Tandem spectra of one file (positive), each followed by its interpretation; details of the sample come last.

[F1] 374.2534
174.1125:94[C8H16NO3+] 184.1335:131[C10H18NO2+] 201.1237:63 216.1596:283[C11H22NO3+] 266.1752:91 282.1498:71 284.1862:249[C15H26NO4+ (C4H10O2 lost)] 302.1958:276[C15H28NO5+ (C4H8O lost)] 356.2419:103 374.2538:999[C19H36NO6+ precursor]
-> Tentative composition C19H36NO6+. Eluted at 216 s.

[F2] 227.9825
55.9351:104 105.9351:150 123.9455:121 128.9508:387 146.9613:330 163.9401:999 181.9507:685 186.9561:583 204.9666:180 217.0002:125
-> Likely inorganic or metal-containing ion. Eluted at 234 s.

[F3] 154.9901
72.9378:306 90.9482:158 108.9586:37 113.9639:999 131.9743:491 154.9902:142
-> Likely inorganic or metal-containing ion. Eluted at 228 s.

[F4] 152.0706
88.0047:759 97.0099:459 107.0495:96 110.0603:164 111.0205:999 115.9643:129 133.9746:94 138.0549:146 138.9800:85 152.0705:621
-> The ion is C8H10NO2+. Much of the strong signal is not assigned to this ion. Eluted at 228 s.

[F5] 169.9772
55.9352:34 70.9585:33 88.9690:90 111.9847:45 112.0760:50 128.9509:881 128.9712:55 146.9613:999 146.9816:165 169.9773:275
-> Likely inorganic or metal-containing ion. Eluted at 241 s.

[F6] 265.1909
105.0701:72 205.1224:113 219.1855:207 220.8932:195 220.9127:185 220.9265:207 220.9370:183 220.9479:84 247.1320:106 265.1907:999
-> Tentative composition C15H25N2O2+. Another ion of the same compound would help confirm this. Eluted at 221 s.

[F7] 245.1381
97.1016:474[C7H13+] 125.0962:721[C8H13O+] 148.9772:130 189.1120:801[C9H17O4+ (C3H4O lost)] 220.8896:170 220.9083:131 220.9232:161 220.9343:145 227.1272:238[C12H19O4+ (H2O lost)] 245.1391:999[C12H21O5+ precursor]
-> C12H21O5+; most likely C12H20O5 as [M+H]+. No structure assigned. Eluted at 234 s.

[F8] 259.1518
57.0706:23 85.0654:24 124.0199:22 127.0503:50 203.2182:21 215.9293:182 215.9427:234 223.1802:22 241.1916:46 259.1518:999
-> Tentative composition C11H24NaO5+. Another ion of the same compound would help confirm this. Eluted at 233 s.

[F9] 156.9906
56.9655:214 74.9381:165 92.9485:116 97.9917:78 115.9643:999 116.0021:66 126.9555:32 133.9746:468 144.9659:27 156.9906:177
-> Likely inorganic or metal-containing ion. Eluted at 215 s.

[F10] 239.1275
89.0602:119[C4H9O2+] 133.1012:499[C10H13+] 137.0961:128[C9H13O+] 161.0959:157[C11H13O+ (C2H6O3 lost)] 163.0753:172[C10H11O2+ (C3H8O2 lost)] 179.1064:458[C11H15O2+ (C2H4O2 lost)] 193.1336:227 221.1170:389[C13H17O3+ (H2O lost)] 221.1284:999 239.1269:363[C13H19O4+ precursor]
-> C13H19O4+; most likely C13H18O4 as [M+H]+. No structure assigned. Eluted at 229 s.

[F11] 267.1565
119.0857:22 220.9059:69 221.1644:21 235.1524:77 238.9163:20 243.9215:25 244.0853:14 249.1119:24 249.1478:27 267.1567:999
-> Tentative composition C13H24NaO4+. The call may need more than this one scan. Eluted at 237 s.

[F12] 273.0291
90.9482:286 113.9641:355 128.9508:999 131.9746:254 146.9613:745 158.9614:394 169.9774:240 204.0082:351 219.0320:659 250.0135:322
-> Likely inorganic or metal-containing ion. Eluted at 236 s.

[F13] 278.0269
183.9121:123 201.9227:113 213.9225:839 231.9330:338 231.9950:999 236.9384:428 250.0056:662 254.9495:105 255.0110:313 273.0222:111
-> Likely metal adduct ion. Eluted at 245 s.

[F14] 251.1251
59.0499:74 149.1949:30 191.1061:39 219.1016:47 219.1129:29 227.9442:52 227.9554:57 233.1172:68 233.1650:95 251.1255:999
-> The ion is C12H20NaO4+. Another ion of the same compound would help confirm this. Eluted at 229 s.

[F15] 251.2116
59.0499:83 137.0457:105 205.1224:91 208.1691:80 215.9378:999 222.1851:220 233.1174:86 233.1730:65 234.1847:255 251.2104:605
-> Mass differences fit NH3 to 234.1847. No formula scored well. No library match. Eluted at 220 s.

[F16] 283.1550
72.0450:222[C3H6NO+] 84.9602:52 89.0601:55 89.0714:122[C3H9N2O+] 145.0396:80[C8H5N2O+] 190.0974:162[C10H12N3O+ (C6H7N lost)] 195.0918:86[C13H11N2+ (C3H8N2O lost)] 238.0972:999[C14H12N3O+ (C2H7N lost)] 265.1424:85 283.1544:736[C16H19N4O+ precursor]
-> C16H19N4O+; most likely C16H18N4O as [M+H]+. No structure assigned. Class: Benzene and substituted derivatives. Eluted at 235 s.
Candidates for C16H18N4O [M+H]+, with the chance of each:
  CN(C)C(=O)NC(=Nc1ccccc1)Nc1ccccc1 (in silico) 19%
  other 81%

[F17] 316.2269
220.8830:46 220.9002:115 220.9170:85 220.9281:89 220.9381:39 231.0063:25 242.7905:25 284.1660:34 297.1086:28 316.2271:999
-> Tentative composition C20H30NO2+. Eluted at 232 s.

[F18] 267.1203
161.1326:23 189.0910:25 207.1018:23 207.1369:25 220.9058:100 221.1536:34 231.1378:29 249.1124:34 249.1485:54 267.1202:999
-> Tentative composition C12H20NaO5+. A better scan would help confirm this. Eluted at 240 s.

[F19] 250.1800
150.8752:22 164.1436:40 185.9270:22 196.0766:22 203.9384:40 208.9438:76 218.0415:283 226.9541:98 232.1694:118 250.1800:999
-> The ion is C15H24NO2+. Another ion of the same compound would help confirm this. Eluted at 221 s.

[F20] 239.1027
163.0752:147[C10H11O2+ (CH4N2O2 lost)] 179.1066:147 207.0765:999[C10H11N2O3+ (CH4O lost)] 208.0604:572[C10H10NO4+ (CH5N lost)] 220.8996:154 220.9152:156 220.9265:149 221.1169:143 222.1851:180 239.1028:156[C11H15N2O4+ precursor]
-> Tentative composition C11H15N2O4+. Eluted at 242 s.

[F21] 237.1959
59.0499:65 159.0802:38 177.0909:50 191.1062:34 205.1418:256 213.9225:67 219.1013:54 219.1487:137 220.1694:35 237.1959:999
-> The ion is C14H25N2O+. Another ion of the same compound would help confirm this. Eluted at 221 s.

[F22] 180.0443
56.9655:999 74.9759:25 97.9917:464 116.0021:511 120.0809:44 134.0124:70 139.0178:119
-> Likely calcium adduct ion: CaC6H10N3O+. Eluted at 232 s.

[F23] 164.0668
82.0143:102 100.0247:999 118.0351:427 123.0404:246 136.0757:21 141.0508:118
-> Likely magnesium adduct ion: MgC6H10N3O+. Eluted at 238 s.

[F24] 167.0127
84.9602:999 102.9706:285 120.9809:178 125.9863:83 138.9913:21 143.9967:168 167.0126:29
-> Likely inorganic or metal-containing ion. Eluted at 232 s.

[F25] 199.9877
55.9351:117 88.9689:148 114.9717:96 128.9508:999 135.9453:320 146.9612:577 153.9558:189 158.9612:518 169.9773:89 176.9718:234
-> Likely inorganic or metal-containing ion. Eluted at 236 s.

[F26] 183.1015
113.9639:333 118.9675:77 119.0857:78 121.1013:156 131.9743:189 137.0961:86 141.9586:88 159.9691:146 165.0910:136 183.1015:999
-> The ion is C10H15O3+. A better scan would help confirm this. Eluted at 225 s.

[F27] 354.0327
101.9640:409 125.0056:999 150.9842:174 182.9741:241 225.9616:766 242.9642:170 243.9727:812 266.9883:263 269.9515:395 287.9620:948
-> Likely inorganic or metal-containing ion. Eluted at 239 s.

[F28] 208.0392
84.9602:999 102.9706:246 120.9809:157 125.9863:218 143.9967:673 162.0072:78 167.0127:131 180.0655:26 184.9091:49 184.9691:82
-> Likely calcium adduct ion: CaC7H10N3O2+. Eluted at 231 s.

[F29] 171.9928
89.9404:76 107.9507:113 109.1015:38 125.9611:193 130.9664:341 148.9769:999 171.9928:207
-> Likely inorganic or metal-containing ion. Eluted at 235 s.

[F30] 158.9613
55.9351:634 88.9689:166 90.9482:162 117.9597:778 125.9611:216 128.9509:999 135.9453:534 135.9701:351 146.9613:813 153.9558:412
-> Likely inorganic or metal-containing ion. Eluted at 222 s.

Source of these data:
Source given for the study: environmental samples
Material: algae extract
Method: laboratory 8
Extract: PPL solid-phase extraction
Dataset: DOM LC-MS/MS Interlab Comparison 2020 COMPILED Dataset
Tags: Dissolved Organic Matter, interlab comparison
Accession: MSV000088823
